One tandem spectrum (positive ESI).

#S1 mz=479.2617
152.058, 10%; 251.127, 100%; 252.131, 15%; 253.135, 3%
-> Tentatively the lipid FA 12:2;O2 (C12H20O4, [2M+Na]+). This ion alone may not settle the call. Elutes at 288 s.
Peak formulas, by exact mass: 251.127 C12H20NaO4+

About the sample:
Organism: Zea mays
Acquired on: maXis
Preparation in this study: Foodomics extraction protocol for silage samples; LC-MS on a maXis QTOF instrument.
Study design: Corn silage samples were collected before and after ensiling (fermentation) for a foodomics metabolomics profile. The design supports comparing pre-fermentation and post-fermentation silage.
Sample: treatment: after ensiling; material: corn silage
Project: Corn silage samples 2017-2018
Keywords: silage, fermented
Accession: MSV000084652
